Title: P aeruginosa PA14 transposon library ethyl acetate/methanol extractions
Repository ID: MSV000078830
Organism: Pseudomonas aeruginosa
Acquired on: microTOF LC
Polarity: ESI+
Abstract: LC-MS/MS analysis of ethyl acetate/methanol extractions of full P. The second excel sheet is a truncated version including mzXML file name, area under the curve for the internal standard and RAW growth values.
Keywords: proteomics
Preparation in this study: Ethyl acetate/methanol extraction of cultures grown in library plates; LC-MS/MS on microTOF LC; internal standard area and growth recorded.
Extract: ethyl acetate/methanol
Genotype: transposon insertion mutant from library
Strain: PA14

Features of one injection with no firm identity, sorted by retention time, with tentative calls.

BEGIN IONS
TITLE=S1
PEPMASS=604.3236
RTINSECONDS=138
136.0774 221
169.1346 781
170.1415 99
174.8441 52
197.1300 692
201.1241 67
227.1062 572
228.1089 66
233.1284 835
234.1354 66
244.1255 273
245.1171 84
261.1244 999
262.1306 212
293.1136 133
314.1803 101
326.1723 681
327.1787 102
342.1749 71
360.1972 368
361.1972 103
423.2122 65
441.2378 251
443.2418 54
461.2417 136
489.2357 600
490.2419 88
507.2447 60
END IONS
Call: [M+H]+ of C29H42N6O8; a weak lead is CC(C)C(N)C(=O)N1CCCC1C(=O)NC(Cc1ccc(O)cc1)C(=O)N1CCCC1C(=O)NC(CCC(N)=O)C(=O)O or something close to it. Likely class: Polypeptides. The selected precursor is its M+1 isotope peak. Confidence 0.64.

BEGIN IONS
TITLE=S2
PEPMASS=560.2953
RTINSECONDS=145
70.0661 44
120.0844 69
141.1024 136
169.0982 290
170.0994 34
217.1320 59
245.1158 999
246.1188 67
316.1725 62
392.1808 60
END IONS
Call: Ion C24H42N5O10+, likely [M+H]+ of C24H41N5O10; structure open. Likely class: Polypeptides. This scan alone may not settle the call. Confidence 0.82.
Assigned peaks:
- 70.0661 C4H8N+
- 141.1024 C7H13N2O+
- 169.0982 C8H13N2O2+
- 392.1808 C14H26N5O8+ (loss of C10H16O2)
Possible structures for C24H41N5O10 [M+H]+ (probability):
- CCC(C)C(NC(=O)C(CCC(=O)O)NC(=O)C(N)C(C)O)C(=O)N1CCCC1C(=O)NC(C(=O)O)C(C)O (in silico) (10%)
- CC(C)CC(NC(=O)C(CCC(=O)O)NC(=O)C(N)C(C)O)C(=O)N1CCCC1C(=O)NC(C(=O)O)C(C)O (in silico) (6%)
- other (84%)

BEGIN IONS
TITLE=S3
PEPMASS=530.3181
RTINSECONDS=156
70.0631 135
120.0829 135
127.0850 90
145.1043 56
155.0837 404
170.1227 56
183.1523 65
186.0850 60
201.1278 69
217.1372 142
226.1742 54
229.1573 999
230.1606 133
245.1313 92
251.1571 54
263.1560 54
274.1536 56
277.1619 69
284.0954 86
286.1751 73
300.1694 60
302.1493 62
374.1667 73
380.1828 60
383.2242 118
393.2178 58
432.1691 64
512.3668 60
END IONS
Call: Ion formula probably C23H48NO12+. The call may need more than this one scan. Confidence 0.67.
Assigned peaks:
- 155.0837 C12H11+
- 201.1278 C14H17O+
- 229.1573 C16H21O+
- 245.1313 C19H17+
- 284.0954 C9H18NO9+
- 374.1667 C13H28NO11+ (loss of C10H20O)
- 383.2242 C17H35O9+ (loss of C6H13NO3)
